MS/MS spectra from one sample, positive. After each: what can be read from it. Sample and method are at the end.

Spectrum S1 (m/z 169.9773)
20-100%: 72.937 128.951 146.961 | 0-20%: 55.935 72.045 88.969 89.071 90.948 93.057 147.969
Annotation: Reads as inorganic or metal-containing ion. tR 8.9 min.

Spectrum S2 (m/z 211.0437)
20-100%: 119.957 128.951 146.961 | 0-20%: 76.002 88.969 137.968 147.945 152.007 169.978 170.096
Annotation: Reads as inorganic or metal-containing ion. tR 9.0 min.

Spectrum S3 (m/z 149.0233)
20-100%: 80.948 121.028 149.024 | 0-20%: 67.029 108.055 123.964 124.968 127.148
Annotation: Composition C8H5O3+; not identified further. A better scan would help confirm this. tR 9.1 min.

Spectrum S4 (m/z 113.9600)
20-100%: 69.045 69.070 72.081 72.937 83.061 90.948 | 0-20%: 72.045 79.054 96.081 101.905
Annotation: Reads as inorganic or metal-containing ion. A better scan would help confirm this. tR 9.1 min.

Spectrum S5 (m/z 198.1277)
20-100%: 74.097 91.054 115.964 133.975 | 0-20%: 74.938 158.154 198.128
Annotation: Composition C14H16N+; not identified further. Some main peaks are unassigned, so the spectrum may be mixed. tR 9.1 min.

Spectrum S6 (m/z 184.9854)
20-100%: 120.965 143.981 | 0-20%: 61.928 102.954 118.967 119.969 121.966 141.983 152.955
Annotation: Reads as inorganic or metal-containing ion. tR 9.1 min.

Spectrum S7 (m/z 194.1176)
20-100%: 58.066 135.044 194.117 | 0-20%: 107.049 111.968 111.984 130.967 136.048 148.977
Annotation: Tentatively (4-carboxyphenyl)methyl-trimethylazanium, C[N+](C)(C)Cc1ccc(C(=O)O)cc1 or a related isomer (C11H16NO2, [M]+). tR 9.1 min.
Structure candidates for C11H16NO2 [M]+, most likely first: (4-carboxyphenyl)methyl-trimethylazanium, C[N+](C)(C)Cc1ccc(C(=O)O)cc1, p=34%; (3-carboxyphenyl)methyl-trimethylazanium, C[N+](C)(C)Cc1cccc(C(=O)O)c1, p=6%; something else, p=60%
Annotated peaks: m/z 194.117 C11H16NO2+ precursor; m/z 135.044 C8H7O2+ loss of C3H9N; m/z 107.049 C7H7O+ loss of C4H9NO; m/z 58.066 C3H8N+

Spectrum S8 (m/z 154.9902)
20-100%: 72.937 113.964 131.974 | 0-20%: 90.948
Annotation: Reads as inorganic or metal-containing ion. tR 9.1 min.

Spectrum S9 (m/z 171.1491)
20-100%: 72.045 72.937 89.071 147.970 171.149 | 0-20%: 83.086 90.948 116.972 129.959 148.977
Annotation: [M+H]+ of C9H18N2O; best candidate, uncertain: 3-Cyclohexyl-1,1-dimethylurea, CN(C)C(=O)NC1CCCCC1. tR 9.2 min.
Structure candidates for C9H18N2O [M+H]+, most likely first: 3-Cyclohexyl-1,1-dimethylurea, CN(C)C(=O)NC1CCCCC1, p=59%; something else, p=41%
Annotated peaks: m/z 171.149 C9H19N2O+ precursor; m/z 89.071 C3H9N2O+ loss of C6H10; m/z 83.086 C6H11+ loss of C3H8N2O; m/z 72.045 C3H6NO+ loss of C6H13N

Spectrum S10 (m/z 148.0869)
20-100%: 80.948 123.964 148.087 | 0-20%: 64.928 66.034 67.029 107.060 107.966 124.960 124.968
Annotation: Best ion formula, uncertain: C8H10N3+. tR 9.2 min.

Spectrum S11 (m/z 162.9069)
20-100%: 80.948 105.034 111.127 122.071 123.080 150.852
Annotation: Reads as inorganic or metal-containing ion. A better scan would help confirm this. tR 9.2 min.

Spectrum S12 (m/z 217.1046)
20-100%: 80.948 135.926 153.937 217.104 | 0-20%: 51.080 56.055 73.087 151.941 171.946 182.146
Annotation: Reads as inorganic or metal-containing ion. tR 9.2 min.

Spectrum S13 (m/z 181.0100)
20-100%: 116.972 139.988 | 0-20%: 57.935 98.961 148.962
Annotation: Reads as inorganic or metal-containing ion. tR 9.3 min.

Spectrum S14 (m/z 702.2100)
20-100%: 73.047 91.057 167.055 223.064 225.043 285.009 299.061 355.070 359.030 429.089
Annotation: Reads as siloxane background ion. tR 9.3 min.

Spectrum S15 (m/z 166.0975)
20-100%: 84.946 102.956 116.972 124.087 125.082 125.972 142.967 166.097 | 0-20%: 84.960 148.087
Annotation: Likely formula C8H11N3O ([M+H]+, ion C8H12N3O+). tR 9.3 min.

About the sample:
MS platform: Q Exactive
Run type: blank
Data set: Fecal characterization test dataset
